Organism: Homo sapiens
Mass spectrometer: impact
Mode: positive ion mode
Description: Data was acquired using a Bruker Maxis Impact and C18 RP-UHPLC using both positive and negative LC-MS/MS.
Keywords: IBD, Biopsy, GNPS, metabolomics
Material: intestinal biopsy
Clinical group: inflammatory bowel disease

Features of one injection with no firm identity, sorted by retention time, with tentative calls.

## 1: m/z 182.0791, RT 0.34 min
m=91.053 i=100.00 "C7H7+ benzyl/tropylium",
m=92.057 i=7.54,
m=95.048 i=38.65 "C6H7O+",
m=98.982 i=7.81,
m=103.055 i=5.77,
m=105.044 i=5.28,
m=107.047 i=19.40 "C7H7O+ hydroxybenzyl",
m=109.065 i=7.54,
m=118.064 i=7.28 "C8H8N+",
m=118.939 i=4.35,
m=119.048 i=76.56 "C8H7O+",
m=120.053 i=8.17,
m=123.042 i=70.12 "C7H7O2+",
m=124.048 i=5.55,
m=124.997 i=4.93,
m=136.075 i=71.48 "C8H10NO+ tyrosine immonium",
m=137.046 i=4.48,
m=147.039 i=6.88
Annotation: [M+H]+ of C9H11NO3, probably Tyrosine, NC(Cc1ccc(O)cc1)C(=O)O.
Chance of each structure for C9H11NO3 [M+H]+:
- Tyrosine, NC(Cc1ccc(O)cc1)C(=O)O, p=89%
- other, p=11%

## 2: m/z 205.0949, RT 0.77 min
m=115.052 i=13.75 "C9H7+",
m=117.052 i=7.58,
m=118.064 i=100.00 "C8H8N+",
m=119.071 i=4.80,
m=130.063 i=24.90 "C9H8N+ indolylmethyl (quinolinium)",
m=131.067 i=4.15,
m=132.079 i=21.59 "C9H10N+",
m=142.065 i=28.76,
m=143.070 i=41.85 "C10H9N+•",
m=144.079 i=42.60 "C10H10N+",
m=145.081 i=4.95,
m=146.058 i=76.90 "C9H8NO+",
m=147.060 i=4.38,
m=159.089 i=16.80 "C10H11N2+ tryptophan immonium",
m=170.058 i=22.20 "C11H8NO+",
m=188.070 i=8.15
Annotation: [M+H]+ of C11H12N2O2, probably Tryptophan, NC(Cc1c[nH]c2ccccc12)C(=O)O.
Chance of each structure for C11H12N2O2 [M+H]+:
- Tryptophan, NC(Cc1c[nH]c2ccccc12)C(=O)O, p=72%
- other, p=28%

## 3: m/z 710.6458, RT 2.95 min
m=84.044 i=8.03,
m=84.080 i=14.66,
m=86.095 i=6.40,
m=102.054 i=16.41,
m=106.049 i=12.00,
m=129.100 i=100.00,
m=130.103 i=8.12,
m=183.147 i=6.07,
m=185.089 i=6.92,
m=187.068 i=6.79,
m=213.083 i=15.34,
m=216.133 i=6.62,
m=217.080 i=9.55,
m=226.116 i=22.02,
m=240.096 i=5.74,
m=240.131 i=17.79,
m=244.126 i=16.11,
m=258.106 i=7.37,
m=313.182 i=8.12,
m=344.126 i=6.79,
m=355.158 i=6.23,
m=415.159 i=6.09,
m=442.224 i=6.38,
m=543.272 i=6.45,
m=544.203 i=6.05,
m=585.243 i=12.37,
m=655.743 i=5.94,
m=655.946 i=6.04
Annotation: Small ions: 106.049 C3H8NO3+, 102.054 C4H8NO2+, 86.095 C5H12N+, 84.044 C4H6NO+.

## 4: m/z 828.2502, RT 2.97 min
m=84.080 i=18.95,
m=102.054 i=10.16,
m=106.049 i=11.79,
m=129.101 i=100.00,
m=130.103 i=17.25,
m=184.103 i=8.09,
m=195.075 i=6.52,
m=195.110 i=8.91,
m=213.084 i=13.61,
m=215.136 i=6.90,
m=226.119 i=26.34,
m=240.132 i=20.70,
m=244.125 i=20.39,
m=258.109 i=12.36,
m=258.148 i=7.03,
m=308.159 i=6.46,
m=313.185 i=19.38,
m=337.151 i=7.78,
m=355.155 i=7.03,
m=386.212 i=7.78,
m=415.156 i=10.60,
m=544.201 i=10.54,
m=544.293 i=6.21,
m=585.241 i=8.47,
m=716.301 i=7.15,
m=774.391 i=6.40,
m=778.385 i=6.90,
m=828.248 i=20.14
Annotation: Small ions: 129.101 C6H13N2O+, 102.054 C4H8NO2+, 84.080 C5H10N+.

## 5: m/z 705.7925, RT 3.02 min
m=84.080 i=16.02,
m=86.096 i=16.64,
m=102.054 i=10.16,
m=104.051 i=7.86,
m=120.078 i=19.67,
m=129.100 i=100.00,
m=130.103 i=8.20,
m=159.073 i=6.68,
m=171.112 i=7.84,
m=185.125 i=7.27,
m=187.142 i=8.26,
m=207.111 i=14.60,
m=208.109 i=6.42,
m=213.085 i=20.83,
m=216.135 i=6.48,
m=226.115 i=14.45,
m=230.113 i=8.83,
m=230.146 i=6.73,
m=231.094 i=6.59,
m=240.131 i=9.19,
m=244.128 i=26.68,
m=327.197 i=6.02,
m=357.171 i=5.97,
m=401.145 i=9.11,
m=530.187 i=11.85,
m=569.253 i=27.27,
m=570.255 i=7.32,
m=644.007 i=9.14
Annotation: Small ions: 102.054 C4H8NO2+, 84.080 C5H10N+.

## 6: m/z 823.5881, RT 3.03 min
m=84.043 i=6.05 "C4H6NO+",
m=84.079 i=13.39 "C5H10N+",
m=86.095 i=11.25 "C5H12N+",
m=104.055 i=6.05,
m=120.078 i=6.05,
m=129.101 i=100.00 "C6H13N2O+",
m=185.124 i=5.44,
m=187.072 i=9.35 "C12H11O2+",
m=187.141 i=5.75 "C9H19N2O2+",
m=207.107 i=5.44,
m=209.083 i=6.79,
m=213.086 i=15.95 "C7H18O5P+",
m=226.115 i=20.59,
m=240.127 i=5.07,
m=244.126 i=19.80,
m=327.207 i=7.21 "C25H27+",
m=344.122 i=5.93 "C15H23NO6P+",
m=530.190 i=5.56,
m=531.183 i=7.21,
m=569.257 i=7.58,
m=570.253 i=5.07,
m=592.309 i=7.89,
m=592.648 i=6.79,
m=620.310 i=5.01,
m=719.401 i=4.89,
m=757.300 i=4.89,
m=788.904 i=5.44,
m=823.595 i=12.54 "C46H84N2O8P+ precursor"
Annotation: Tentatively the lipid PC 38:6 (C46H80NO8P, [M+NH4]+).

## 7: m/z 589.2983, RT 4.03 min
m=343.162 i=100.00 "C19H23N2O4+",
m=344.166 i=19.98,
m=466.227 i=5.69 "C26H32N3O5+",
m=467.236 i=7.57 "C28H35O6+"
Annotation: Tentatively C=CC1=C(C)C(CC2=NC(=Cc3[nH]c(CC4NC(=O)C(C)=C4CC)c(C)c3CCC(=O)O)C(CCC(=O)O)=C2C)NC1=O (C33H40N4O6, [M+H]+).
Chance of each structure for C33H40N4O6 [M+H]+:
- C=CC1=C(C)C(CC2=NC(=Cc3[nH]c(CC4NC(=O)C(C)=C4CC)c(C)c3CCC(=O)O)C(CCC(=O)O)=C2C)NC1=O, p=55%
- other, p=45%

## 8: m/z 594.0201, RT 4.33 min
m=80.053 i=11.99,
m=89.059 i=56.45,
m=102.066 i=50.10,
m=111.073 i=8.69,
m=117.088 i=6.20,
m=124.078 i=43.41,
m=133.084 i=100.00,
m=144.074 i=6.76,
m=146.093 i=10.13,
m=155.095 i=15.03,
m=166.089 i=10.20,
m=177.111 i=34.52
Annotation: Small ions: 89.059 C4H9O2+. Ranked ion formulas (unconfirmed): C21H18NNaO16P+ (score 0.15, explains 64%).

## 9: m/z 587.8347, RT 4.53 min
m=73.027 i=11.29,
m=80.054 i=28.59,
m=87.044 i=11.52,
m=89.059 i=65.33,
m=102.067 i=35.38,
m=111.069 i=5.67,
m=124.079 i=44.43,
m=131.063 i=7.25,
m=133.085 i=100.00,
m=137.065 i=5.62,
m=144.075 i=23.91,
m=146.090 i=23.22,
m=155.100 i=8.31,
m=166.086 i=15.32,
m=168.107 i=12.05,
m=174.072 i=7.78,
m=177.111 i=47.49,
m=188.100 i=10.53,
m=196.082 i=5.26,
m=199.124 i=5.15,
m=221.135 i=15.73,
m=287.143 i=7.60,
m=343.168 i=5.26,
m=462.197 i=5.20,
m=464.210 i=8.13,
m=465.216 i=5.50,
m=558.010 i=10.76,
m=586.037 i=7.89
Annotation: Small ions: 144.075 C5H10N3O2+, 89.059 C4H9O2+, 73.027 C3H5O2+.

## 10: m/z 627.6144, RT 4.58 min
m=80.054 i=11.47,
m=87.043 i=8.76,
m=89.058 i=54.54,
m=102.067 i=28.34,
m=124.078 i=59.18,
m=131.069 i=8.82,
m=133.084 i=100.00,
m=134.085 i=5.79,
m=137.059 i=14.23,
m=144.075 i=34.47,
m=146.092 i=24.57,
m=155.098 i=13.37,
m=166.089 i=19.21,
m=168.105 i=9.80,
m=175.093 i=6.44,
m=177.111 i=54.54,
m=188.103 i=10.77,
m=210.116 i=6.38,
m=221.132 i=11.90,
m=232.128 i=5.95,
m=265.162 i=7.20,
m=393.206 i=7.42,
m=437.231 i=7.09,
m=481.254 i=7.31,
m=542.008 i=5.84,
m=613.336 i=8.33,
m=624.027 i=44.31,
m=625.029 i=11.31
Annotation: Small ions: 144.075 C5H10N3O2+, 131.069 C6H11O3+, 89.058 C4H9O2+, 87.043 C4H7O2+.

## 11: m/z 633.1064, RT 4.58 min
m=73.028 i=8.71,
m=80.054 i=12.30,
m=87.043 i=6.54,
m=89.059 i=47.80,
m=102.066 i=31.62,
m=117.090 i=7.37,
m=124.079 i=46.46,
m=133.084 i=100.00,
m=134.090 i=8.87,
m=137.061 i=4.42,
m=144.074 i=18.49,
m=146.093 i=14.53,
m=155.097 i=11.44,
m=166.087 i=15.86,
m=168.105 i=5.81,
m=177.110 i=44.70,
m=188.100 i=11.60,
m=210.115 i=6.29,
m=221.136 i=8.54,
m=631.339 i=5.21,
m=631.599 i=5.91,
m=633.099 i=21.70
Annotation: Small ions: 144.074 C5H10N3O2+, 117.090 C6H13O2+, 89.059 C4H9O2+, 87.043 C4H7O2+, 73.028 C3H5O2+.

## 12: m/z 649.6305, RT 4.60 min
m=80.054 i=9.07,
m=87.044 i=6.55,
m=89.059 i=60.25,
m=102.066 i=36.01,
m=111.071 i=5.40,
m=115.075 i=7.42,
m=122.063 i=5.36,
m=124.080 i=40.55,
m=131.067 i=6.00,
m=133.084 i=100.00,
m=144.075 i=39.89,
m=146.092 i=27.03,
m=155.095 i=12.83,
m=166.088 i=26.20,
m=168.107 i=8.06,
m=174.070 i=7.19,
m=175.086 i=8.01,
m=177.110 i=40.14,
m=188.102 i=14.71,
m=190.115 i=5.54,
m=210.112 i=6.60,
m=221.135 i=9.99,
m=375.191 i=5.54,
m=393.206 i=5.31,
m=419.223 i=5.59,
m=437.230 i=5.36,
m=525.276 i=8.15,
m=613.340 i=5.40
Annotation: Small ions: 144.075 C5H10N3O2+, 89.059 C4H9O2+.

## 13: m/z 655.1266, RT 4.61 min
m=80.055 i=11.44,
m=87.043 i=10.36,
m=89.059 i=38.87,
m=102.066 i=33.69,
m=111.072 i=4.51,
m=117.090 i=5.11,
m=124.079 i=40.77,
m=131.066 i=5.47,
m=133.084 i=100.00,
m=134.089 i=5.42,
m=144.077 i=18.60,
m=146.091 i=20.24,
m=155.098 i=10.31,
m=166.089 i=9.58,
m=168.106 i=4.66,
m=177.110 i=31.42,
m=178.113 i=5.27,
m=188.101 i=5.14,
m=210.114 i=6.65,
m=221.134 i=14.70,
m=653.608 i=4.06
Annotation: Small ions: 117.090 C6H13O2+, 89.059 C4H9O2+, 87.043 C4H7O2+.

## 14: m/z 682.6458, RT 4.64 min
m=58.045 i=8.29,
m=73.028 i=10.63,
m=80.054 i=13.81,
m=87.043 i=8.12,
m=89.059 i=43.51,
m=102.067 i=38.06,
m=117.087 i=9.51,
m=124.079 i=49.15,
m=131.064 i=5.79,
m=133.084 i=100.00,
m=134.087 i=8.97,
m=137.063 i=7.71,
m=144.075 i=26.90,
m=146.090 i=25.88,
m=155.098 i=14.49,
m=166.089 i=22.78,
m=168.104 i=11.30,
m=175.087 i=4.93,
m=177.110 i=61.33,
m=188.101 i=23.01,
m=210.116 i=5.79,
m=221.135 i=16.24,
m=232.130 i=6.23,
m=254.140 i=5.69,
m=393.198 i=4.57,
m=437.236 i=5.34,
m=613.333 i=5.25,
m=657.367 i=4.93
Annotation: Small ions: 144.075 C5H10N3O2+, 89.059 C4H9O2+, 87.043 C4H7O2+.

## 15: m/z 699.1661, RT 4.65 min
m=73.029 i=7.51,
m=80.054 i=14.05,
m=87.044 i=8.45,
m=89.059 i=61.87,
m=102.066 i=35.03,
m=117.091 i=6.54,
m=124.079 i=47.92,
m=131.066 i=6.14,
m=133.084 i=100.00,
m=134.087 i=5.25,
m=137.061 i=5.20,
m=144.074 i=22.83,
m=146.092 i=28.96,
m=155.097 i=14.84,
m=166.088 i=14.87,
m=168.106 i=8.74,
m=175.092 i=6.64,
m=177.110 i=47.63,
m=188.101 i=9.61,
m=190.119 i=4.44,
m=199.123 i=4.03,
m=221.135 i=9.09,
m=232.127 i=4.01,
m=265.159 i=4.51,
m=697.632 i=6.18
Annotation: Small ions: 144.074 C5H10N3O2+, 89.059 C4H9O2+, 87.044 C4H7O2+.

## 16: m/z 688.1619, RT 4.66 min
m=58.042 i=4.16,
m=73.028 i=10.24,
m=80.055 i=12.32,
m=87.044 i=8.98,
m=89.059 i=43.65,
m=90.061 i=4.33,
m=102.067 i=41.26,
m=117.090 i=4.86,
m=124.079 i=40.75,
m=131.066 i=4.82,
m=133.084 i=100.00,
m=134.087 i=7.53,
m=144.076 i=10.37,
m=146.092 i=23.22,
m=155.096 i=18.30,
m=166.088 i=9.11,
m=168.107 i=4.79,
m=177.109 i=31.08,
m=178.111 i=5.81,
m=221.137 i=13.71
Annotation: Small ions: 89.059 C4H9O2+, 73.028 C3H5O2+.

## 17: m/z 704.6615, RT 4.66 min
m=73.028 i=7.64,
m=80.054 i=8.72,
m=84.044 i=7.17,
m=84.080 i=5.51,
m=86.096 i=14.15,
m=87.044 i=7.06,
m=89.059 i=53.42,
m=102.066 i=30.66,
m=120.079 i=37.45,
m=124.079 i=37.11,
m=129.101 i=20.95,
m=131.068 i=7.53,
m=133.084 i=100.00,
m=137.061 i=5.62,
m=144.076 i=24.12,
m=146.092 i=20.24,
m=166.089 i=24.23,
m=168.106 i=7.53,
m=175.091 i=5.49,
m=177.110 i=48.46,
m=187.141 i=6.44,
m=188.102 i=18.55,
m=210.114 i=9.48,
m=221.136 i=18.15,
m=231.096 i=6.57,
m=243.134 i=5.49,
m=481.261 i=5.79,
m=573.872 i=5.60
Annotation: Small ions: 129.101 C6H13N2O+, 120.079 C8H10N+, 89.059 C4H9O2+, 87.044 C4H7O2+, 86.096 C5H12N+, 84.080 C5H10N+, 73.028 C3H5O2+.

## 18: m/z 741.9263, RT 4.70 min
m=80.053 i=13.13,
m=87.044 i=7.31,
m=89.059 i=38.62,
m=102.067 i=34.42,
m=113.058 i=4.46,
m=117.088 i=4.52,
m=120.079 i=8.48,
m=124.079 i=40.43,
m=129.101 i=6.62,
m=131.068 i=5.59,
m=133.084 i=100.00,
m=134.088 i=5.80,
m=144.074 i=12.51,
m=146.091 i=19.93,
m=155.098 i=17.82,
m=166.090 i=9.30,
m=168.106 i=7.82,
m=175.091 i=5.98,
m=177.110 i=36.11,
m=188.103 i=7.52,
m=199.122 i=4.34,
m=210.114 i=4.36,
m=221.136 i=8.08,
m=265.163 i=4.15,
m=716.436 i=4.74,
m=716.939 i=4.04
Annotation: Small ions: 144.074 C5H10N3O2+, 129.101 C6H13N2O+, 120.079 C8H10N+, 89.059 C4H9O2+.

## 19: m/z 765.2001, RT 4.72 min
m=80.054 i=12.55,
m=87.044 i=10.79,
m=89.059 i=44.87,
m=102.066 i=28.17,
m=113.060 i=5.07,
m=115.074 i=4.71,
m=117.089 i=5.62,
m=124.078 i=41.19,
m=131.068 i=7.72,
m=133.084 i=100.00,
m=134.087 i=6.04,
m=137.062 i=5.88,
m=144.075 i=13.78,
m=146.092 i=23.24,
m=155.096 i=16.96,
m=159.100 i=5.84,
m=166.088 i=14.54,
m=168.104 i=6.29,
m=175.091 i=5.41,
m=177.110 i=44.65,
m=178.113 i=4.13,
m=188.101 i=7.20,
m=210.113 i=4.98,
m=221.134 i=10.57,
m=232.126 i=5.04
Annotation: Small ions: 159.100 C8H15O3+, 144.075 C5H10N3O2+, 89.059 C4H9O2+.
